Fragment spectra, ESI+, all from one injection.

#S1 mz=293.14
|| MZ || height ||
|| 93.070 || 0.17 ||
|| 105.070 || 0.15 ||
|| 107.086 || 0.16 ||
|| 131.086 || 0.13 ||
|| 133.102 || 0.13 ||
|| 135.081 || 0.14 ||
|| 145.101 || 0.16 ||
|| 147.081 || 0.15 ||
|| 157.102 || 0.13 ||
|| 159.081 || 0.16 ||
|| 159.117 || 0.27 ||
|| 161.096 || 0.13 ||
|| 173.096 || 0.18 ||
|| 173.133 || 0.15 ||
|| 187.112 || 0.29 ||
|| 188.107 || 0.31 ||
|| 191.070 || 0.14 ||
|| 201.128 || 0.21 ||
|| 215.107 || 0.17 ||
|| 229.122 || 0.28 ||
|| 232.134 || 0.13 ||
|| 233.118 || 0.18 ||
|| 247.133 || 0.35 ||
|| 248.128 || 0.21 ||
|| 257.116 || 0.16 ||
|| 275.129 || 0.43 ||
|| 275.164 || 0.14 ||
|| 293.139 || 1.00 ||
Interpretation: Fragments with one fitting formula: 173.133 C13H17+, 159.117 C12H15+, 145.101 C11H13+, 107.086 C8H11+, 93.070 C7H9+. RT = 304 s

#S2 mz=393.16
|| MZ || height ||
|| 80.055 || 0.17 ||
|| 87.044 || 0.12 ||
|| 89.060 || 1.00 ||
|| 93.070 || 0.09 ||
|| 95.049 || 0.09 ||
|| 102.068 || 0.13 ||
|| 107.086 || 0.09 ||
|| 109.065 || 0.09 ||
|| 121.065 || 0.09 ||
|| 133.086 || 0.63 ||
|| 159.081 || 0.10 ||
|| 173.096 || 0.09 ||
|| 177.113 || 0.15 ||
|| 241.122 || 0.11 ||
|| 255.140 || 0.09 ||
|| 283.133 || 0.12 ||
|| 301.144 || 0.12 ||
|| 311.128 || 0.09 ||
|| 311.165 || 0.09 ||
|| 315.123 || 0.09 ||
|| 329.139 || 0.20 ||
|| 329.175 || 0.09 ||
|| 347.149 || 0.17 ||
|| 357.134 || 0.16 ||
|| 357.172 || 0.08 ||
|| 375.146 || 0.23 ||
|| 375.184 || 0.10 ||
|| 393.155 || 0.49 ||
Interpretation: Likely metal adduct ion. Confidence 0.55. RT = 306 s

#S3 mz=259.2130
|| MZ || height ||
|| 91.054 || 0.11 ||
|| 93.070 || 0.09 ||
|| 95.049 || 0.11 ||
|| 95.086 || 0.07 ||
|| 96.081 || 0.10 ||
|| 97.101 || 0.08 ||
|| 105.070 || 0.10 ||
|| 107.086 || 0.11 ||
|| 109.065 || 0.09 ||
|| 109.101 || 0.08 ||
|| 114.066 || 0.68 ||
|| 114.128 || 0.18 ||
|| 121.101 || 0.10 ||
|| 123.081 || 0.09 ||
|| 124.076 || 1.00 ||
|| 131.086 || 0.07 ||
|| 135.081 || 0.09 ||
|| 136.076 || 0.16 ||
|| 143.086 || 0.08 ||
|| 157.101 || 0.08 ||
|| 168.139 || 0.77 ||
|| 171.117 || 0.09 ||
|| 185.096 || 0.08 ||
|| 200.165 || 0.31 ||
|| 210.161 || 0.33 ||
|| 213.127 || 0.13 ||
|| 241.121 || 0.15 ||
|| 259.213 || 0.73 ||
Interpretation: Fragments with one fitting formula: 168.139 C10H18NO+, 121.101 C9H13+, 114.128 C7H16N+, 114.066 C4H8N3O+, 107.086 C8H11+. RT = 307 s

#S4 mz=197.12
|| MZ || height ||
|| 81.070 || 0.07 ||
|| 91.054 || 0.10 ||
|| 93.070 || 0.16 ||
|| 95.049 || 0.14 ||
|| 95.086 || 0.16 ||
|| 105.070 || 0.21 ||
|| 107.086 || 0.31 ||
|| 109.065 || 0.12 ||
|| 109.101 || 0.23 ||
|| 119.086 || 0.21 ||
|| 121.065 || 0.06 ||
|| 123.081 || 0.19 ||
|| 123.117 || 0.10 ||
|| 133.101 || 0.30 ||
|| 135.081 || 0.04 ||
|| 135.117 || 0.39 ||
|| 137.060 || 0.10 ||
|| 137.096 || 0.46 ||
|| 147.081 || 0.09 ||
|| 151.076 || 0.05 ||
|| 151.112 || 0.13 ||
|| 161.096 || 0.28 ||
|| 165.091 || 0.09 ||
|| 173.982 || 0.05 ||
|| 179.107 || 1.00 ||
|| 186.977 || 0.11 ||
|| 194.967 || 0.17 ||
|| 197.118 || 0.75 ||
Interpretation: Unassigned. RT = 309 s

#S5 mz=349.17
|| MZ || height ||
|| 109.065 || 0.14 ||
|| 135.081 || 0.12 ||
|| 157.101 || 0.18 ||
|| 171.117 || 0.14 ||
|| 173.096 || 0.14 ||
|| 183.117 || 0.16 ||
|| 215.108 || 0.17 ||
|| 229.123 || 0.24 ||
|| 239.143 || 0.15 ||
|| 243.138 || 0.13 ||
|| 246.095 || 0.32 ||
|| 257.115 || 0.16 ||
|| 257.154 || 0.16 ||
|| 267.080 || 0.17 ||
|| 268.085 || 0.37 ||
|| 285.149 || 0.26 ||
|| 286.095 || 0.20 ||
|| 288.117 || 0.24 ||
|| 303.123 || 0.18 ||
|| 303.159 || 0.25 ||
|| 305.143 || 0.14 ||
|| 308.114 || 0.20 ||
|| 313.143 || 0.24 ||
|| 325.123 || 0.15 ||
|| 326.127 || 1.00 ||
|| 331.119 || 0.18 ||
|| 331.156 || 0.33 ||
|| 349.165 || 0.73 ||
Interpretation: Fragments with one fitting formula: 171.117 C13H15+, 157.101 C12H13+, 135.081 C9H11O+, 109.065 C7H9O+. RT = 309 s

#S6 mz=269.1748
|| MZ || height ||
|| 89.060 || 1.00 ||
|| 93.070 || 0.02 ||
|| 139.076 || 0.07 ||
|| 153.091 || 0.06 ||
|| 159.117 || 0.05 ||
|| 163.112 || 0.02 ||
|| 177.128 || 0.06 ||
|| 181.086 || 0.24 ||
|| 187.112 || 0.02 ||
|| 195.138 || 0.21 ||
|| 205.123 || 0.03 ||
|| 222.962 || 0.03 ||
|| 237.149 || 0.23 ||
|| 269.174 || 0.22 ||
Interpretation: Fragments with one fitting formula: 89.060 C4H9O2+. Possible markers: 89.060 (polyethylene glycol unit). RT = 312 s

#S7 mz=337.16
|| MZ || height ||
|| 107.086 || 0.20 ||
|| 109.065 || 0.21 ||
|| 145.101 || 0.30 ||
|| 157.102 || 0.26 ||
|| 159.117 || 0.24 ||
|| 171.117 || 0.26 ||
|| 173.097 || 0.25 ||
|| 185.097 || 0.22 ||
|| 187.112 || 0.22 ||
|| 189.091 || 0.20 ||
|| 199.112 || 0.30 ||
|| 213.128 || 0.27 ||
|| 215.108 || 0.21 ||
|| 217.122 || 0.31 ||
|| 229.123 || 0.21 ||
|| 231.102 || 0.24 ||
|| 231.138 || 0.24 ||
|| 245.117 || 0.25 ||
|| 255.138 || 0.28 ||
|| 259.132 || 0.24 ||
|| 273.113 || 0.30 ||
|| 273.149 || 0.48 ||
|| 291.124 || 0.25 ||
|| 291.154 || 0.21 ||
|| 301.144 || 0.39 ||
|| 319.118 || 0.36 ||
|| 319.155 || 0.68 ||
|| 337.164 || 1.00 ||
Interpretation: Probably not a sample metabolite as such: calcium adduct ion, CaC13H31NO4S+. Confidence 0.70. RT = 314 s

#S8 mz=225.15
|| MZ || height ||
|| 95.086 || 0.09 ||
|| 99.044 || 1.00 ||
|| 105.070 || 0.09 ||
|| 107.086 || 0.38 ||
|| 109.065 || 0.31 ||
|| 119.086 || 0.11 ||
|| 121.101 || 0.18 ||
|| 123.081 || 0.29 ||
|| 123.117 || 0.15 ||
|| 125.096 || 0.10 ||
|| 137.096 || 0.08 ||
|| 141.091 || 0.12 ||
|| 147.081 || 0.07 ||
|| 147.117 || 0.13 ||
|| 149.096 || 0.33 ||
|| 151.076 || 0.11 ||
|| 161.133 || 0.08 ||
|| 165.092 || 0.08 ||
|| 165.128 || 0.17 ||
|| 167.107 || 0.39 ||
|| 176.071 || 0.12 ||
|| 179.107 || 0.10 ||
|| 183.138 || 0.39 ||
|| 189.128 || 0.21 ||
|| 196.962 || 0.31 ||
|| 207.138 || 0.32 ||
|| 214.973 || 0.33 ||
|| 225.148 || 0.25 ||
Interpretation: Fragments with one fitting formula: 149.096 C10H13O+, 123.081 C8H11O+, 109.065 C7H9O+, 107.086 C8H11+, 99.044 C5H7O2+. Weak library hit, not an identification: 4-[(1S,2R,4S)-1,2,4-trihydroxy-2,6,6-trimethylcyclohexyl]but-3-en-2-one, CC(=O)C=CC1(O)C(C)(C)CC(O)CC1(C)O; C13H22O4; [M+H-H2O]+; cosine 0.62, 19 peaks. RT = 315 s

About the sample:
Source given for the study: Pseudonitzschia
Instrument: Q-Exactive
Study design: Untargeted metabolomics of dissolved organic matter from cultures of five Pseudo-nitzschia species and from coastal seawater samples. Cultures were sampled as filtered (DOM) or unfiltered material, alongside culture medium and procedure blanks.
Extract: unfiltered
Material: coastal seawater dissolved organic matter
Setting: coastal seawater site
Title: Pseudonitzschia Metabolomes
